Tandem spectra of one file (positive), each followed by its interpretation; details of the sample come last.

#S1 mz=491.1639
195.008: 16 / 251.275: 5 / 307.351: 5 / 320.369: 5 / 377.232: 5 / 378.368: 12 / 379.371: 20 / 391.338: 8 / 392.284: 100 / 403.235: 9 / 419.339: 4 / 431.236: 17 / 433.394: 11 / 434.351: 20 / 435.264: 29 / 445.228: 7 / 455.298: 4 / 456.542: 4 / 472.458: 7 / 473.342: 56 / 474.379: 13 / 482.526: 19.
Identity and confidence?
Best ion formula, uncertain: C26H28NaO8+. Another ion of the same compound would help confirm this. Much of the strong signal is not assigned to this ion. Observed at 13.6 min.

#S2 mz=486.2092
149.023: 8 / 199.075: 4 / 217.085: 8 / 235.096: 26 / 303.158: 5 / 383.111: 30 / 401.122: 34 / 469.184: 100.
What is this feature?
C26H32NO8+; most likely C26H28O8 as [M+NH4]+. No structure assigned. Observed at 13.4 min.
Peaks: 149.023 C8H5O3+ | 199.075 C13H11O2+ | 217.085 C13H13O3+ | 235.096 C13H15O4+ | 303.158 C18H23O4+ | 383.111 C21H19O7+ | 401.122 C21H21O8+ loss of C5H11N | 469.184 C26H29O8+ loss of NH3
Structure candidates for C26H28O8 [M+NH4]+, most likely first: 0.17 CC1(C)COC(=O)c2cccc(c2)C(=O)OCC(C)(C)COC(=O)c2cccc(c2)C(=O)OC1 | 0.16 CC1(C)COC(=O)c2ccc(cc2)C(=O)OCC(C)(C)COC(=O)c2ccc(cc2)C(=O)OC1 | 0.15 O=C1OCCCCCOC(=O)c2ccc(cc2)C(=O)OCCCCCOC(=O)c2ccc1cc2 | 0.04 CC1(C)COC(=O)c2ccccc2C(=O)OCC(C)(C)COC(=O)c2ccccc2C(=O)OC1 | 0.48 other

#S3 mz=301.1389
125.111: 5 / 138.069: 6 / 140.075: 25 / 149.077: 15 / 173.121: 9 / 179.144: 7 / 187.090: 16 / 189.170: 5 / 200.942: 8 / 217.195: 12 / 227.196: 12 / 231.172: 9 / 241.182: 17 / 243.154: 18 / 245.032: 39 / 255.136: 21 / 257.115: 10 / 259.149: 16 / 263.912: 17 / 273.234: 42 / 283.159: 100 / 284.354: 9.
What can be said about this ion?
Best ion formula, uncertain: C16H22NaO4+. Much of the strong signal is not assigned to this ion. Observed at 13.6 min.

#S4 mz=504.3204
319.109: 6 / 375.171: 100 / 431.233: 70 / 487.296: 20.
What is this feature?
Best ion formula, uncertain: C29H47NO4P+. Observed at 13.4 min.
Peaks: 319.109 C17H20O4P+ | 375.171 C21H28O4P+ | 431.233 C25H36O4P+ loss of C4H11N | 487.296 C29H44O4P+ loss of NH3
Structure candidates for C29H43O4P [M+NH4]+, most likely first: 0.47 CC(C)(C)c1cc2c(c(C(C)(C)C)c1)OP(=O)(O)Oc1c(cc(C(C)(C)C)cc1C(C)(C)C)C2 | 0.53 other

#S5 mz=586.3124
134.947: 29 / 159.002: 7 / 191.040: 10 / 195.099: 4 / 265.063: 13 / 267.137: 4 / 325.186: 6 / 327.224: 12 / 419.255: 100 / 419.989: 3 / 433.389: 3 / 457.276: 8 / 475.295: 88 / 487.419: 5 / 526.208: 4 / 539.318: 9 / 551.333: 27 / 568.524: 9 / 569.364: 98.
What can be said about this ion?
Ion formula C36H44NO6+; adduct and structure open. This scan alone may not settle the call. Observed at 13.7 min.

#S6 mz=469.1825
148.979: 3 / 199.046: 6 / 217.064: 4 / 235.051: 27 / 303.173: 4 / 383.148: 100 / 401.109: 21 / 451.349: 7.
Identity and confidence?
Best ion formula, uncertain: C26H29O8+. This scan alone may not settle the call. Observed at 13.4 min.
Peaks: 217.064 C16H9O+ | 303.173 C22H23O+ | 383.148 C22H23O6+ loss of C4H6O2
Structure candidates for C26H28O8 [M+H]+, most likely first: 0.17 CC1(C)COC(=O)c2ccc(cc2)C(=O)OCC(C)(C)COC(=O)c2ccc(cc2)C(=O)OC1 | 0.11 CC1(C)COC(=O)c2cccc(c2)C(=O)OCC(C)(C)COC(=O)c2cccc(c2)C(=O)OC1 | 0.07 CC1(C)COC(=O)c2ccccc2C(=O)OCC(C)(C)COC(=O)c2ccccc2C(=O)OC1 | 0.06 O=C1OCCCCCOC(=O)c2ccc(cc2)C(=O)OCCCCCOC(=O)c2ccc1cc2 | 0.59 other

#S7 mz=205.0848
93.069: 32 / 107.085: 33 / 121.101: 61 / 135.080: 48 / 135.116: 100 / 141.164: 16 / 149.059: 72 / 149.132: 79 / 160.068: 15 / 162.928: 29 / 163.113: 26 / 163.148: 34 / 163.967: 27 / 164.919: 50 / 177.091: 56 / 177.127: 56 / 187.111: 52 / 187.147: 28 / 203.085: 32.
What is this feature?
Best ion formula, uncertain: C12H13O3+. Observed at 13.7 min.

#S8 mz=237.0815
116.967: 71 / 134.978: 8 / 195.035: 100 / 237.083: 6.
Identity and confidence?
Reads as calcium adduct ion (CaC8H21O3S+). Observed at 13.5 min.

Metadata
Organism or sample type: Homo sapiens
Instrument: LTQ Orbitrap Velos
Run details: method: lipidomics, positive mode; material: Calu-3 2B4 cells; time: 24 hours; treatment: mock infection
Data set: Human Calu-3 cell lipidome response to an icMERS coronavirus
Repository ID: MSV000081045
